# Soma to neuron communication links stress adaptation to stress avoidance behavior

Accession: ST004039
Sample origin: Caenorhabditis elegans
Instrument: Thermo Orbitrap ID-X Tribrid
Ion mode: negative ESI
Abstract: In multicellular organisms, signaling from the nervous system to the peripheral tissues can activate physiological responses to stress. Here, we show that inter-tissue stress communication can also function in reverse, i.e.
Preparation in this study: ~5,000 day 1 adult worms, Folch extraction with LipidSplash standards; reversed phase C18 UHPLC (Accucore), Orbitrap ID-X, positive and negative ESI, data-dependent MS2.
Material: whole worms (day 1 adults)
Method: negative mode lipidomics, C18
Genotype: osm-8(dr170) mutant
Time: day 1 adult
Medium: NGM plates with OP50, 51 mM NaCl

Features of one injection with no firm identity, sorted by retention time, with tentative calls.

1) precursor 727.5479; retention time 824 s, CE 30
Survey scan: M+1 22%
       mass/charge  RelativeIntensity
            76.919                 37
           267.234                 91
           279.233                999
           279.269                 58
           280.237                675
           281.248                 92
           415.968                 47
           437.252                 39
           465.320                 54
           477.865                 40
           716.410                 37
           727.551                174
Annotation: Lipid PE O-36:3 (C41H78NO7P, [M-H]-); chains and positions are not fixed. The selected precursor is its M+1 isotope peak. Confidence 0.92.

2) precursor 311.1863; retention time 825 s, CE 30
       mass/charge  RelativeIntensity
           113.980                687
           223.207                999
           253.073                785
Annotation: Best ion formula, uncertain: C17H27O5-. The spectrum may be mixed.

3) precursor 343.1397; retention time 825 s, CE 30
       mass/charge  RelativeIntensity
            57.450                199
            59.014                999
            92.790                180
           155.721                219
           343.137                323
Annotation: The ion is C16H23O8-. A better scan would help confirm this. Confidence 0.96. The spectrum may be mixed.
Peaks:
m/z 59.014 C2H3O2-
m/z 343.137 C16H23O8- (precursor)

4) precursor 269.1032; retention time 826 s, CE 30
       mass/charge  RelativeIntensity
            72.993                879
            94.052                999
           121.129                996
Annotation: Best ion formula, uncertain: C13H17O6-. A better scan would help confirm this. The spectrum may be mixed.

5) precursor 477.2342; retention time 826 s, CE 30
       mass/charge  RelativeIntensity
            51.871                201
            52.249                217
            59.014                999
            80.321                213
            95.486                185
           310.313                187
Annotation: Best ion formula, uncertain: C22H37O11-. A better scan would help confirm this. Much of the strong signal is not assigned to this ion. The spectrum may be mixed.

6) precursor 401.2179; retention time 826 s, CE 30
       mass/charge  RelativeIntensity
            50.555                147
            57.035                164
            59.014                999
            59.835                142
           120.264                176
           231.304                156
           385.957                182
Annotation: The ion is C20H33O8-. Confidence 0.96. The spectrum may be mixed.
Peaks:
m/z 57.035 C3H5O-
m/z 59.014 C2H3O2-

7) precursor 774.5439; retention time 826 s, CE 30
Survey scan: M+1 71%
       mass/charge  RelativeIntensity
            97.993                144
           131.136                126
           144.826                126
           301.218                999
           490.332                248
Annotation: A weak lead: PE O-40:7, C45H78NO7P, [M-H]-. Confidence 0.54.
Peaks:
m/z 301.218 C20H29O2-
m/z 490.332 C25H49NO6P-

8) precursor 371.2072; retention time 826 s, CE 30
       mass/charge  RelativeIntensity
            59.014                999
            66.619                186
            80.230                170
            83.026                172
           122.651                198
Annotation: The ion is C19H31O7-. A better scan would help confirm this. Confidence 0.95. The spectrum may be mixed.
Peaks:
m/z 59.014 C2H3O2-

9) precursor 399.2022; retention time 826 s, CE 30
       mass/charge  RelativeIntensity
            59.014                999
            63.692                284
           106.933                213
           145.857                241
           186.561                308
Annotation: Best ion formula, uncertain: C20H31O8-. Much of the strong signal is not assigned to this ion. The spectrum may be mixed.

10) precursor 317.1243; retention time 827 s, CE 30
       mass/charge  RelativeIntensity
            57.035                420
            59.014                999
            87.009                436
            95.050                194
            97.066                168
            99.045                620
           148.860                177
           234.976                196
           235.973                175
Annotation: The ion is C14H21O8-. A better scan would help confirm this. Confidence 0.97. The spectrum may be mixed.
Peaks:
m/z 57.035 C3H5O-
m/z 59.014 C2H3O2-
m/z 87.009 C3H3O3-
m/z 95.050 C6H7O-
m/z 97.066 C6H9O-
m/z 99.045 C5H7O2-

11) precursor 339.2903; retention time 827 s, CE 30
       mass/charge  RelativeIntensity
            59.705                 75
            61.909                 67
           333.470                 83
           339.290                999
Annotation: Best ion formula, uncertain: C21H39O3-. A better scan would help confirm this. The spectrum may be mixed.

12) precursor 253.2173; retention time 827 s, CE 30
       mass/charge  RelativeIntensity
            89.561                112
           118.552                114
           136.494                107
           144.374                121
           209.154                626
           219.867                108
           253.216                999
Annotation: The ion is C16H29O2-. A better scan would help confirm this. Confidence 0.98. The spectrum may be mixed.
Peaks:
m/z 209.154 C13H21O2- loss of C3H8
m/z 253.216 C16H29O2- (precursor)

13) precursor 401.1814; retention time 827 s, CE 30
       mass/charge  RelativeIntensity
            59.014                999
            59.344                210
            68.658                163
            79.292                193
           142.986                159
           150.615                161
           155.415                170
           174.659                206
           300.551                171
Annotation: The ion is C19H29O9-. A better scan would help confirm this. Much of the strong signal is not assigned to this ion. The spectrum may be mixed.

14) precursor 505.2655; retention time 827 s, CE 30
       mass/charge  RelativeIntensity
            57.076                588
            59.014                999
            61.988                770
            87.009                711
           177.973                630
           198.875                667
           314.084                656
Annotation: Best ion formula, uncertain: C24H41O11-. This ion alone may not settle the call. Much of the strong signal is not assigned to this ion. The spectrum may be mixed.

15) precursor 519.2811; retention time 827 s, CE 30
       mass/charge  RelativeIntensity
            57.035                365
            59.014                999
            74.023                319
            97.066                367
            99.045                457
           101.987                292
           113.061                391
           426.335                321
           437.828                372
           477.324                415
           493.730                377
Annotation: Best ion formula, uncertain: C25H43O11-. This ion alone may not settle the call. Confidence 0.64. The spectrum may be mixed.
Peaks:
m/z 57.035 C3H5O-
m/z 59.014 C2H3O2-
m/z 97.066 C6H9O-
m/z 99.045 C5H7O2-
m/z 113.061 C6H9O2-

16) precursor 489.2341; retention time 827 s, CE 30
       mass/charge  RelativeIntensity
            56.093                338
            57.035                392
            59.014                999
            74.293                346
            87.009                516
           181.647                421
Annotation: Best ion formula, uncertain: C23H37O11-. A better scan would help confirm this. Confidence 0.80. The spectrum may be mixed.
Peaks:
m/z 57.035 C3H5O-
m/z 59.014 C2H3O2-
m/z 87.009 C3H3O3-

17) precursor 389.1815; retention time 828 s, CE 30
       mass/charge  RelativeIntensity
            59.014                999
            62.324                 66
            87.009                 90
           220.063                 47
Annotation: Best ion formula, uncertain: C18H29O9-. Confidence 0.88. The spectrum may be mixed.
Peaks:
m/z 59.014 C2H3O2-
m/z 87.009 C3H3O3-

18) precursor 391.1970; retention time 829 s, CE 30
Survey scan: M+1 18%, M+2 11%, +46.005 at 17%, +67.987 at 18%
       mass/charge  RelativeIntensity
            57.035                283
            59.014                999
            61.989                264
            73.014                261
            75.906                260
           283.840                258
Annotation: Best ion formula, uncertain: C18H31O9-. Confidence 0.65.
Peaks:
m/z 57.035 C3H5O-
m/z 59.014 C2H3O2-

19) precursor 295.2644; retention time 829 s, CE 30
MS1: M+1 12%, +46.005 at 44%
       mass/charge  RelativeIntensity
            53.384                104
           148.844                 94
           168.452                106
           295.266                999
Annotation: The ion is C19H35O2-. May be an in-source fragment.
